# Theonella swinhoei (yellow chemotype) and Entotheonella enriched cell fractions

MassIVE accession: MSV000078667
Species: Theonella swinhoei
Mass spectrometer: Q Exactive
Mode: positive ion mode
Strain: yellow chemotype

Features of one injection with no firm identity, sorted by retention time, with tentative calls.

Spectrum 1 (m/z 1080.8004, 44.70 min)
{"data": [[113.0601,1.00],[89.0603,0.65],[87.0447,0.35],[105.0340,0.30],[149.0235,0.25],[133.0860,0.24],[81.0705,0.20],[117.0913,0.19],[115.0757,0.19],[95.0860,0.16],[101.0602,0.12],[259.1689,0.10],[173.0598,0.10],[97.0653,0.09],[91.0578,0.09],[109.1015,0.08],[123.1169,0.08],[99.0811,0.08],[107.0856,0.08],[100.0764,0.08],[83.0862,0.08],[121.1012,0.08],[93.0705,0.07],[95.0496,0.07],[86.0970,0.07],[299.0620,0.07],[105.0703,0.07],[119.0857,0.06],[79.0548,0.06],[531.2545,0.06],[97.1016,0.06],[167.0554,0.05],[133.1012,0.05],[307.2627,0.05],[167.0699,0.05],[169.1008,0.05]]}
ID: Small ions: 97.1016 C7H13+, 89.0603 C4H9O2+, 87.0447 C4H7O2+, 86.0970 C5H12N+, 83.0862 C6H11+, 81.0705 C6H9+. Possible markers: 89.0603 (polyethylene glycol unit).

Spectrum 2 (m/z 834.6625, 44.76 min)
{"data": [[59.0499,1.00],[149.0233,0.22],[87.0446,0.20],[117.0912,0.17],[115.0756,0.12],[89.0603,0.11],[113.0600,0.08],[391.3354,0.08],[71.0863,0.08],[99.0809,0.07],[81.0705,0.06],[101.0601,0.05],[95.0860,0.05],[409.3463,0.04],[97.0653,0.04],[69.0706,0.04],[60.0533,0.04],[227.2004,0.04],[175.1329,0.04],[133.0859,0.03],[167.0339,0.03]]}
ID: Small ions: 89.0603 C4H9O2+, 87.0446 C4H7O2+, 81.0705 C6H9+, 71.0863 C5H11+, 59.0499 C3H7O+.

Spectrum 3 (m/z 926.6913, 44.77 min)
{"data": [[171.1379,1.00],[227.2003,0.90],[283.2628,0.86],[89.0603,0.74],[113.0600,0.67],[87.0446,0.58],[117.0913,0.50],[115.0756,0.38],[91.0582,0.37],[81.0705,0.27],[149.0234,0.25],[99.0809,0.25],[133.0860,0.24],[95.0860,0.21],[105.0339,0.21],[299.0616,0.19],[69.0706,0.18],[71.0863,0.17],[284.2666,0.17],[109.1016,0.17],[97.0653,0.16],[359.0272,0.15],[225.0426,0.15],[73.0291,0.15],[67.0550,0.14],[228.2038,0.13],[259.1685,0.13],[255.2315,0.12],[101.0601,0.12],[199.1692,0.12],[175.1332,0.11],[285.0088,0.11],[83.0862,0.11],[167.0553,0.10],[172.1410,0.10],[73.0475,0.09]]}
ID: Small ions: 89.0603 C4H9O2+, 87.0446 C4H7O2+, 83.0862 C6H11+, 81.0705 C6H9+, 73.0291 C3H5O2+, 71.0863 C5H11+, 69.0706 C5H9+, 67.0550 C5H7+. Possible markers: 89.0603 (polyethylene glycol unit).

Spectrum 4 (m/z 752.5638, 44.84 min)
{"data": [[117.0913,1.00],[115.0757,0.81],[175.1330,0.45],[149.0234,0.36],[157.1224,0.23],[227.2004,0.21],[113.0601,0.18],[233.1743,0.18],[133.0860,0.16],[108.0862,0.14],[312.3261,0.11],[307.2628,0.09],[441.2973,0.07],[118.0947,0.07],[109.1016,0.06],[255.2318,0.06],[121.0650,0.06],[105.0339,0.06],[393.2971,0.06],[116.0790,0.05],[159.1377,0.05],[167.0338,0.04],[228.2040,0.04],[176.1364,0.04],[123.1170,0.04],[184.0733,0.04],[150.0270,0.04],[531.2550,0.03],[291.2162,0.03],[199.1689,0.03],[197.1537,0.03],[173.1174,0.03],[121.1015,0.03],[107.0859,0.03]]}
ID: Tentative formulas, best first: C43H78NO9+ 0.18; C41H79NNaO9+ 0.09; C43H79NO7P+ 0.09.

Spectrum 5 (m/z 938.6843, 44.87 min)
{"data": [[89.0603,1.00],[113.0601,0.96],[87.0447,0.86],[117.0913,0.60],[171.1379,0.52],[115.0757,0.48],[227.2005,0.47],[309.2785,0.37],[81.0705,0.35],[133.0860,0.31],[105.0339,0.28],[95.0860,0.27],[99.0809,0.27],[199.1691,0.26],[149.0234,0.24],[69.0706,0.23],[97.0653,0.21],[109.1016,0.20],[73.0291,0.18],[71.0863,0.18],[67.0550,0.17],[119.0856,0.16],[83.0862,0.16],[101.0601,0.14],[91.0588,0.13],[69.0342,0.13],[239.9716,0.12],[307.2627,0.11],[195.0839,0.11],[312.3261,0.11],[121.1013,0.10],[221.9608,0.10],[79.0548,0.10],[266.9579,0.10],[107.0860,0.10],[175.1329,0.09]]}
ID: Small ions: 89.0603 C4H9O2+, 87.0447 C4H7O2+, 83.0862 C6H11+, 81.0705 C6H9+, 73.0291 C3H5O2+, 71.0863 C5H11+, 69.0706 C5H9+, 67.0550 C5H7+. Possible markers: 89.0603 (polyethylene glycol unit).

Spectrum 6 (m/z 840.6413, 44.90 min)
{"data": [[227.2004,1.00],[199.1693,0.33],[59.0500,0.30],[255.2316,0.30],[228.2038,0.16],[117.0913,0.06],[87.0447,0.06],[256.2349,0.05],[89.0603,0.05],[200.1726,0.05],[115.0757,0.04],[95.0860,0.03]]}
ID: Peaks explained: 227.2004 C14H27O2+, 199.1693 C12H23O2+, 59.0500 C3H7O+. [M+NH4]+ of C44H86O13; a weak lead is CCCCCCCCCCCC(=O)OCCOCCOCCOCCOCCOCCOCCOCCOCCOCCOC(=O)CCCCCCCCCCC or something close to it.
Candidates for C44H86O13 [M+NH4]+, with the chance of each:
- CCCCCCCCCCCC(=O)OCCOCCOCCOCCOCCOCCOCCOCCOCCOCCOC(=O)CCCCCCCCCCC, p=0.39
- CCCCCCCCCCCCCC(=O)OCCOCCOCCOCCOCCOCCOCCOCCOCCOCCOC(=O)CCCCCCCCC (in silico), p=0.07
- none of these, p=0.54

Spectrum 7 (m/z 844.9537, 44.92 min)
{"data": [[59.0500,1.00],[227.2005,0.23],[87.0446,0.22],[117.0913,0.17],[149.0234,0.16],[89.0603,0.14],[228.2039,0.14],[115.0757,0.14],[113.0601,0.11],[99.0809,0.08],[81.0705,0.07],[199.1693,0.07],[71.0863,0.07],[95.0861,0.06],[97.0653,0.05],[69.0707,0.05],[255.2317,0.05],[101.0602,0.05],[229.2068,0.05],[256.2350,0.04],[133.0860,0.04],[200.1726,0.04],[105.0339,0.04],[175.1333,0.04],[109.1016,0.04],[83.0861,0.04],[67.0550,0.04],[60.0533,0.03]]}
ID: Small ions: 89.0603 C4H9O2+, 87.0446 C4H7O2+, 81.0705 C6H9+, 71.0863 C5H11+, 59.0500 C3H7O+.

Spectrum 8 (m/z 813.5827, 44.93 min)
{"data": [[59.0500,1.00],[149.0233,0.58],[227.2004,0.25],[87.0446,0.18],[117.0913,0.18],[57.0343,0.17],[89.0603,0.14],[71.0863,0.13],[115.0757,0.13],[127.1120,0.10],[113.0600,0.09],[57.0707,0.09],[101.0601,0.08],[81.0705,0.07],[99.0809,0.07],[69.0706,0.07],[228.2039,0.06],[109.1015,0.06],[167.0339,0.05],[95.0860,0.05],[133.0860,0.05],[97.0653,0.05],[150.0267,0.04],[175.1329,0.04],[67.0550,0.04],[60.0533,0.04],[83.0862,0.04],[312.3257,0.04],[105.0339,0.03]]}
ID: Small ions: 89.0603 C4H9O2+, 87.0446 C4H7O2+, 81.0705 C6H9+, 71.0863 C5H11+, 69.0706 C5H9+, 59.0500 C3H7O+, 57.0707 C4H9+, 57.0343 C3H5O+.

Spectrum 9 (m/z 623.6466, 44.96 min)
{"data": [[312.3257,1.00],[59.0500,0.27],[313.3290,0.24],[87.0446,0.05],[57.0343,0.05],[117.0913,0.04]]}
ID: Main product ions: 312.3257 C20H42NO+, 87.0446 C4H7O2+, 59.0500 C3H7O+, 57.0343 C3H5O+. Best ion formula, uncertain: C40H83N2O2+.

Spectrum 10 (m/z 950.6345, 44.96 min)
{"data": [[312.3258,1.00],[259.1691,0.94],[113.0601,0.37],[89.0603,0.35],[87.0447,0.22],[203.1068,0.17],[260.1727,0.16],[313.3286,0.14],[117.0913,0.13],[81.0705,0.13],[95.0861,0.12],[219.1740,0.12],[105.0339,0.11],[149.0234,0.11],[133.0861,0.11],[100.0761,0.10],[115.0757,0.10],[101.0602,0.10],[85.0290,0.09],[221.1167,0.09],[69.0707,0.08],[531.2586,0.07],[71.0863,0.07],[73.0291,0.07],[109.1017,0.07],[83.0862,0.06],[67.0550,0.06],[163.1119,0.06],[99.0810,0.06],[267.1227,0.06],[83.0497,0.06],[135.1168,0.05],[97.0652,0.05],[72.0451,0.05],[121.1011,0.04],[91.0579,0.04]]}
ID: Small ions: 89.0603 C4H9O2+, 87.0447 C4H7O2+, 83.0862 C6H11+, 81.0705 C6H9+, 73.0291 C3H5O2+, 71.0863 C5H11+, 69.0707 C5H9+, 67.0550 C5H7+. Possible markers: 89.0603 (polyethylene glycol unit).

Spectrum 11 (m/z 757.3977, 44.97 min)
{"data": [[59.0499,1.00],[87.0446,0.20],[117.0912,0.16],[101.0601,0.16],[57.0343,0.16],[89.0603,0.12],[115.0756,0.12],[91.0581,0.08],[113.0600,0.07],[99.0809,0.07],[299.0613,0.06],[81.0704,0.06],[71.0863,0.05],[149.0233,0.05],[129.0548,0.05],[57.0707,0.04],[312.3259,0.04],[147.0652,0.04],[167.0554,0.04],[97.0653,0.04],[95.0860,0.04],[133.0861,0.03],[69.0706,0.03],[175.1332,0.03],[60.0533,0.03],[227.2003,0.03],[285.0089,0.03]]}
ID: Tentative formulas, best first: C38H61O15+ 0.10. Small ions: 89.0603 C4H9O2+, 87.0446 C4H7O2+, 71.0863 C5H11+, 59.0499 C3H7O+, 57.0343 C3H5O+.

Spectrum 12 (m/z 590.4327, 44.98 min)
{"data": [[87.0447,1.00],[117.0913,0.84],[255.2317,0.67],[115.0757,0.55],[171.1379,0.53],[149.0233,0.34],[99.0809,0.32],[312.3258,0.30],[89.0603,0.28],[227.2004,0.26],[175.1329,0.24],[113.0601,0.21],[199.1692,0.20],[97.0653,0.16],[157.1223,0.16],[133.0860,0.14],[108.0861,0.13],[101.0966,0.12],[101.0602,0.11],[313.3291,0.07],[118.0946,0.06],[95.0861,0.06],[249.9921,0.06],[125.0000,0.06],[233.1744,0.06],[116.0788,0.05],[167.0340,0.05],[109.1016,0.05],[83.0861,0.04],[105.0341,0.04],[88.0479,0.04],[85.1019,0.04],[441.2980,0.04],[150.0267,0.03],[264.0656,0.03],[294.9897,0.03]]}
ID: Small ions: 89.0603 C4H9O2+, 87.0447 C4H7O2+. Possible markers: 89.0603 (polyethylene glycol unit).

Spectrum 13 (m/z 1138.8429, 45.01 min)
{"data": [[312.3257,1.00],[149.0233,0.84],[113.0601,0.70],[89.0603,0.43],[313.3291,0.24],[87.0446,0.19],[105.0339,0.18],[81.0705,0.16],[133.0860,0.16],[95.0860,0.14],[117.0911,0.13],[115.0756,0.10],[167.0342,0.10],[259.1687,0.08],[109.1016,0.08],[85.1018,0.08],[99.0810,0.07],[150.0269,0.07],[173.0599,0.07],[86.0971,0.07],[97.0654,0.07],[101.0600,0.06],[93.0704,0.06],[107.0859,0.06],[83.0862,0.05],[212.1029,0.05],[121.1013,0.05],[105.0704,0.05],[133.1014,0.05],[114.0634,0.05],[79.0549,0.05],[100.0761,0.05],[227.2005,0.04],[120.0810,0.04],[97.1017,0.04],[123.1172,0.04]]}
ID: Small ions: 89.0603 C4H9O2+, 87.0446 C4H7O2+, 86.0971 C5H12N+, 85.1018 C6H13+, 83.0862 C6H11+, 81.0705 C6H9+, 79.0549 C6H7+. Possible markers: 89.0603 (polyethylene glycol unit).

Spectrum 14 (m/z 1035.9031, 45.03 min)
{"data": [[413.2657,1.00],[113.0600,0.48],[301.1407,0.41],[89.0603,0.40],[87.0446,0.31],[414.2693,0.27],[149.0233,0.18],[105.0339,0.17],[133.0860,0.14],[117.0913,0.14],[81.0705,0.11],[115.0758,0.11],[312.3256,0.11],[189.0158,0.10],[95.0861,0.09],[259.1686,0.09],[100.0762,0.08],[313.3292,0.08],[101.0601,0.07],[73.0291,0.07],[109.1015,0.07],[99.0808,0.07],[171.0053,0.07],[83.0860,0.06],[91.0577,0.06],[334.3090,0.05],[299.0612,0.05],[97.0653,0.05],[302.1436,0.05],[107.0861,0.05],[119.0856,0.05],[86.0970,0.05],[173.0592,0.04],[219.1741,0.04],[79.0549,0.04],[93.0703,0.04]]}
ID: Small ions: 89.0603 C4H9O2+, 87.0446 C4H7O2+, 83.0860 C6H11+, 81.0705 C6H9+, 73.0291 C3H5O2+. Possible markers: 89.0603 (polyethylene glycol unit).

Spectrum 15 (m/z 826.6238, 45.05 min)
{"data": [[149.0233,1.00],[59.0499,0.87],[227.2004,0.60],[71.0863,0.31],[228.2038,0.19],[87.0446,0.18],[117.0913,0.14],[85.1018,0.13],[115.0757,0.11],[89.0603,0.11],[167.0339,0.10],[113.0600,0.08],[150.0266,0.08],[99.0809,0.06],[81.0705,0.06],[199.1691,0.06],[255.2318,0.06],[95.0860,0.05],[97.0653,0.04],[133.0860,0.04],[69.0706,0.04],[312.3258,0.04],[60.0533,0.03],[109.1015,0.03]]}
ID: Small ions: 89.0603 C4H9O2+, 87.0446 C4H7O2+, 85.1018 C6H13+, 81.0705 C6H9+, 71.0863 C5H11+, 59.0499 C3H7O+.
